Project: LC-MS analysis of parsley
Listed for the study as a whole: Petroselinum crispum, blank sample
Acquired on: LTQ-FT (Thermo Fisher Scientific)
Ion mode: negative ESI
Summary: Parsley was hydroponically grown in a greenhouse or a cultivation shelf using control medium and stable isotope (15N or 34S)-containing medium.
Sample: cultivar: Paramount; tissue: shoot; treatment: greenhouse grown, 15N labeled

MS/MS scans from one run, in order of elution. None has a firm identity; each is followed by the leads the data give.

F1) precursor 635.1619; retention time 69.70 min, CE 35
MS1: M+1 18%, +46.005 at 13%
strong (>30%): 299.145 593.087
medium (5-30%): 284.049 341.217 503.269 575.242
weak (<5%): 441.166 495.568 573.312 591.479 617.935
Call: Tentative composition C29H31O16-. This scan alone may not settle the call. Confidence 0.70.
Peak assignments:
  299.145 C22H19O-
Ranked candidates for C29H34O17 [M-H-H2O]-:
  Monoxerutin, CC1OC(OCC2OC(Oc3c(-c4ccc(O)c(O)c4)oc4cc(OCCO)cc(O)c4c3=O)C(O)C(O)C2O)C(O)C(O)C1O (11%)
  none of these (89%)

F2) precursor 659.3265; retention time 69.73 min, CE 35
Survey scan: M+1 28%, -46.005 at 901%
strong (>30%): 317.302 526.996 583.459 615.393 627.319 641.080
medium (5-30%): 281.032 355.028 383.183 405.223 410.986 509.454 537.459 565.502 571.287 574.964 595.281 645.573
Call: Tentative composition C32H51O14-. Another ion of the same compound would help confirm this. Some main peaks are unassigned, so the spectrum may be mixed.

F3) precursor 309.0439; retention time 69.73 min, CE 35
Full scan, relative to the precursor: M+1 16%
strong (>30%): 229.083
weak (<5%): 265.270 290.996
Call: The ion is C14H13O6S-. This scan alone may not settle the call. Some main peaks are unassigned, so the spectrum may be mixed.

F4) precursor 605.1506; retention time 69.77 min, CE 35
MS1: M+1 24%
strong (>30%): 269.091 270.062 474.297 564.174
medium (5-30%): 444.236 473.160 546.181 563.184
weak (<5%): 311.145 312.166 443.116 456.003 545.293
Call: Tentative composition C28H29O15-. This scan alone may not settle the call. Some main peaks are unassigned, so the spectrum may be mixed.

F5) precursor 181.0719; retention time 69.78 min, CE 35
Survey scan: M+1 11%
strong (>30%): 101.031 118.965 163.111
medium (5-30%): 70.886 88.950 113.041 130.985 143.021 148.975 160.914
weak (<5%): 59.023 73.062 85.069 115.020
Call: Tentative composition C6H13O6-. This scan alone may not settle the call. Some main peaks are unassigned, so the spectrum may be mixed.

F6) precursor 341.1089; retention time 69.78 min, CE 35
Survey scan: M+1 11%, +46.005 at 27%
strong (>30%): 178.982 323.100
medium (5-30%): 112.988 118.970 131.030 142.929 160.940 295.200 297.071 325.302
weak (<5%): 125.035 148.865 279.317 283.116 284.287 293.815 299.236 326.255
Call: Candidate ion formulas, none certain: C15H22N2O3PS- 0.18.

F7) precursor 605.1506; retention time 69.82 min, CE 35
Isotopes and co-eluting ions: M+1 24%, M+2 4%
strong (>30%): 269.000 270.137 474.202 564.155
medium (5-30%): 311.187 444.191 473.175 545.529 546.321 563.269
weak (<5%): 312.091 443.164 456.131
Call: Tentative composition C28H29O15-. This scan alone may not settle the call. Some main peaks are unassigned, so the spectrum may be mixed.

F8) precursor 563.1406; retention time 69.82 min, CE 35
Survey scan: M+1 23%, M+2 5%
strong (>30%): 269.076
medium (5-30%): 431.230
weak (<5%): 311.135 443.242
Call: The ion is C26H27O14-. This scan alone may not settle the call. Some main peaks are unassigned, so the spectrum may be mixed.

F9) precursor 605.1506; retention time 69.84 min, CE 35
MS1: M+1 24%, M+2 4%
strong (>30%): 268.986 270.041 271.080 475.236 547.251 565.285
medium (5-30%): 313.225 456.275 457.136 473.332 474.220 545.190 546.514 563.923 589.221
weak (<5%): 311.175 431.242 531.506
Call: Tentative composition C28H29O15-. This scan alone may not settle the call. Some main peaks are unassigned, so the spectrum may be mixed.

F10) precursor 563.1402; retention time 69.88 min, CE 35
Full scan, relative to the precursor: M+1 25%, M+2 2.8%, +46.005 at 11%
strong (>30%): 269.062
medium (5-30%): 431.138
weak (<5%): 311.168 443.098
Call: Ion C26H27O14-, likely [M-H]- of C26H28O14; structure open. This scan alone may not settle the call. Confidence 0.92.
Ranked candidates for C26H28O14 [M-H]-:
  Apiin, O=c1cc(-c2ccc(O)cc2)oc2cc(OC3OC(CO)C(O)C(O)C3OC3OCC(O)(CO)C3O)cc(O)c12 (26%)
  7-O-[beta-arabinopyranosyl-(1->6)-glucosyl]apigenin, O=c1cc(-c2ccc(O)cc2)oc2cc(OC3OC(COC4OCC(O)C(O)C4O)C(O)C(O)C3O)cc(O)c12 (4%)
  none of these (70%)

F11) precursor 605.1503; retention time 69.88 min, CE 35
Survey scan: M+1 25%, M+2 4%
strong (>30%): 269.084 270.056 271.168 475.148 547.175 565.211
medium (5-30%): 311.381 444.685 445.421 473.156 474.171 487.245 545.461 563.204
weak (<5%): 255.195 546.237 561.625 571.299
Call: Tentative composition C28H29O15-. This scan alone may not settle the call. Some main peaks are unassigned, so the spectrum may be mixed.

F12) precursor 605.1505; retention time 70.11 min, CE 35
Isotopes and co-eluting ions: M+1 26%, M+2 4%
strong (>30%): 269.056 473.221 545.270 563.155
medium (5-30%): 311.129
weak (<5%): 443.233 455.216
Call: Tentative composition C28H29O15-. This scan alone may not settle the call. Some main peaks are unassigned, so the spectrum may be mixed.

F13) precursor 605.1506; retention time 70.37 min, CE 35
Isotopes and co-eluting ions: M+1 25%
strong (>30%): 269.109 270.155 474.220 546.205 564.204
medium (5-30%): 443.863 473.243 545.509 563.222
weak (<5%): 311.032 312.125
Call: Tentative composition C28H29O15-. This scan alone may not settle the call. Some main peaks are unassigned, so the spectrum may be mixed.

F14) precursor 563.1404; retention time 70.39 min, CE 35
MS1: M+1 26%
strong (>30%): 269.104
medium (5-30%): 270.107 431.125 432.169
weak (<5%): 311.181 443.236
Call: [M-H]- of C26H28O14; a weak lead is Apiin, O=c1cc(-c2ccc(O)cc2)oc2cc(OC3OC(CO)C(O)C(O)C3OC3OCC(O)(CO)C3O)cc(O)c12 or something close to it. This scan alone may not settle the call. Confidence 0.61.
Peak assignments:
  269.104 C13H17O6-
Ranked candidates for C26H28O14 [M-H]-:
  Apiin, O=c1cc(-c2ccc(O)cc2)oc2cc(OC3OC(CO)C(O)C(O)C3OC3OCC(O)(CO)C3O)cc(O)c12 (41%)
  Ambocin, O=c1c(-c2ccc(O)cc2)coc2cc(OC3OC(COC4OCC(O)(CO)C4O)C(O)C(O)C3O)cc(O)c12 (5%)
  none of these (54%)

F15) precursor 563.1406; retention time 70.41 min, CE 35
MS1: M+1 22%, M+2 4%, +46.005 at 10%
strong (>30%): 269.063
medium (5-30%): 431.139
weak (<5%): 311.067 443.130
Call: The ion is C26H27O14-. This scan alone may not settle the call.

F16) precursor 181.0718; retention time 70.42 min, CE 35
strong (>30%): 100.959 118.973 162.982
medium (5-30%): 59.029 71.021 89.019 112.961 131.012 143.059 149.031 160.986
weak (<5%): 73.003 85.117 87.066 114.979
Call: Tentative composition C6H13O6-. This scan alone may not settle the call. Some main peaks are unassigned, so the spectrum may be mixed. The spectrum may be mixed.

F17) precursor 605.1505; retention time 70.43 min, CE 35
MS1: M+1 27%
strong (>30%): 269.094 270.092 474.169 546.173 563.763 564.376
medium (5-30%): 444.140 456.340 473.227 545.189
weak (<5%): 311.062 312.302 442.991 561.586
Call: Tentative composition C28H29O15-. This scan alone may not settle the call. Some main peaks are unassigned, so the spectrum may be mixed.

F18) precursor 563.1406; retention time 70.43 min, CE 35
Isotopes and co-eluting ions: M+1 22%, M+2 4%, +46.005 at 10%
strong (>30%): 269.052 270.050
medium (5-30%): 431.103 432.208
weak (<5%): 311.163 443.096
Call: [M-H]- of C26H28O14; a weak lead is Apiin, O=c1cc(-c2ccc(O)cc2)oc2cc(OC3OC(CO)C(O)C(O)C3OC3OCC(O)(CO)C3O)cc(O)c12 or something close to it. Confidence 0.65.
Peak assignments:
  269.052 C8H13O10-
Ranked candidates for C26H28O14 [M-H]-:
  Apiin, O=c1cc(-c2ccc(O)cc2)oc2cc(OC3OC(CO)C(O)C(O)C3OC3OCC(O)(CO)C3O)cc(O)c12 (45%)
  Ambocin, O=c1c(-c2ccc(O)cc2)coc2cc(OC3OC(COC4OCC(O)(CO)C4O)C(O)C(O)C3O)cc(O)c12 (6%)
  none of these (49%)

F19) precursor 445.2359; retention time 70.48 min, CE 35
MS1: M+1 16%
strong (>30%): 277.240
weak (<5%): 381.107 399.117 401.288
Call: Candidate ion formulas, none certain: C22H38O7P- 0.66. If right, neutral C22H39O7P, [M-H]-.

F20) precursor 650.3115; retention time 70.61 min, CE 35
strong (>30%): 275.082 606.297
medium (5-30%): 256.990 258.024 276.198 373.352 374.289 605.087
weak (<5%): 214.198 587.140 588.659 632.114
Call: Candidate ion formulas, none certain: C32H48N3O9S- 0.12. The spectrum may be mixed.

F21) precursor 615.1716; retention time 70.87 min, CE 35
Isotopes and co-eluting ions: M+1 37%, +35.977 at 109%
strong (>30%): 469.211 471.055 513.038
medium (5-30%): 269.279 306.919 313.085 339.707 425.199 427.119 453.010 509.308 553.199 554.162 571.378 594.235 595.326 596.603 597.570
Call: Tentative composition C30H31O14-. Some main peaks are unassigned, so the spectrum may be mixed.

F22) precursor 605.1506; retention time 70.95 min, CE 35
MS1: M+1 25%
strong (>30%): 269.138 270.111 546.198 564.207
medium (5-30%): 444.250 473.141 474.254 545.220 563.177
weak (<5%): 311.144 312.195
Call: Tentative composition C28H29O15-. This scan alone may not settle the call. Some main peaks are unassigned, so the spectrum may be mixed.

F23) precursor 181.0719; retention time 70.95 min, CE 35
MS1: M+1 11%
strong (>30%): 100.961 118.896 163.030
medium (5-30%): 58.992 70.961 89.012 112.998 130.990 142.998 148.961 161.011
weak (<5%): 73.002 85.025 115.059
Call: Tentative composition C6H13O6-. This scan alone may not settle the call. Some main peaks are unassigned, so the spectrum may be mixed.

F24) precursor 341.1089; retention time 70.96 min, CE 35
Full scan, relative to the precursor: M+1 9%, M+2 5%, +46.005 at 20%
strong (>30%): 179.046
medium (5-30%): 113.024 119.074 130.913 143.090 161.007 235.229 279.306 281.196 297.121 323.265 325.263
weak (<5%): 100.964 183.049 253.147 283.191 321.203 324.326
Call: Candidate ion formulas, none certain: C15H22N2O3PS- 0.57.

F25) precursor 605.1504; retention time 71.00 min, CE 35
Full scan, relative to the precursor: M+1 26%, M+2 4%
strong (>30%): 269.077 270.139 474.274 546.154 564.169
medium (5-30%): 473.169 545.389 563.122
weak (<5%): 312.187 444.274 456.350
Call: Tentative composition C28H29O15-. This scan alone may not settle the call. Some main peaks are unassigned, so the spectrum may be mixed.
